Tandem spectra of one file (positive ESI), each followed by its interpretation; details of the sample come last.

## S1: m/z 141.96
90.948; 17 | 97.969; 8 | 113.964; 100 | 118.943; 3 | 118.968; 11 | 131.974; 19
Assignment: Reads as inorganic or metal-containing ion. Elutes at 7.8 min.

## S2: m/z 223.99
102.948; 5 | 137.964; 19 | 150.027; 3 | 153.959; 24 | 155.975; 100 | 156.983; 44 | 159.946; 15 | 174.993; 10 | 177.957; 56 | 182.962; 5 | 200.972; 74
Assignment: Reads as inorganic or metal-containing ion. Elutes at 7.8 min.

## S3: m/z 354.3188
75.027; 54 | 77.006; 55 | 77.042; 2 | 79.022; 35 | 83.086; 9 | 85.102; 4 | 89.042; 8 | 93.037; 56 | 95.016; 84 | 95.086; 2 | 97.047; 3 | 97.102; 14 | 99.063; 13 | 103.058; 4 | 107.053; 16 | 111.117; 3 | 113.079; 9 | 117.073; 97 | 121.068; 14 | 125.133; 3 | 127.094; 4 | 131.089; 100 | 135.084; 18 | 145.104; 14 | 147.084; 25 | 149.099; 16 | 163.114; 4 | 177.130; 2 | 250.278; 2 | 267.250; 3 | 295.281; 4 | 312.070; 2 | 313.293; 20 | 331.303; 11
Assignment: Low-mass fragments fit 97.102 C7H13+, 83.086 C6H11+. Elutes at 7.8 min.

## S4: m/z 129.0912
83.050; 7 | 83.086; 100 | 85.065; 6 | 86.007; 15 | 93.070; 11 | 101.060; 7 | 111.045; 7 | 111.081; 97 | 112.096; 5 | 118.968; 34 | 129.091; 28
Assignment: Low-mass fragments fit 83.086 C6H11+. Elutes at 7.8 min.

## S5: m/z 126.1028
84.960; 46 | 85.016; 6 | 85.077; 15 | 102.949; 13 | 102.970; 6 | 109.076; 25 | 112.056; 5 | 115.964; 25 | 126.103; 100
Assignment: Low-mass fragments fit 85.077 C4H9N2+. Elutes at 7.8 min.

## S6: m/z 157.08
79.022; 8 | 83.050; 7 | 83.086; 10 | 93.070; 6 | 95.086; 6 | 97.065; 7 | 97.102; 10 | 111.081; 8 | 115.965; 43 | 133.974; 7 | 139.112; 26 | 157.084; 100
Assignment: Low-mass fragments fit 97.102 C7H13+, 83.086 C6H11+. Elutes at 7.9 min.

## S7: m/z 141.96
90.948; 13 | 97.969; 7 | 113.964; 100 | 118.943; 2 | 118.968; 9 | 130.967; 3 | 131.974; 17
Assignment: Reads as inorganic or metal-containing ion. Elutes at 7.9 min.

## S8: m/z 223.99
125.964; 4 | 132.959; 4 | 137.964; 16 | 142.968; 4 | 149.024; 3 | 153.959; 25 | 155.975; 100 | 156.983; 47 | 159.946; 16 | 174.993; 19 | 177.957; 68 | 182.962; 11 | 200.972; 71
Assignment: Reads as inorganic or metal-containing ion. Elutes at 7.9 min.

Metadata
MS platform: Q Exactive
Sample metadata: method: Q Exactive; material: mixture of 137 standard compounds; dose: 1 nM; run type: standard
Study: 137 Standarts QE No Background
MassIVE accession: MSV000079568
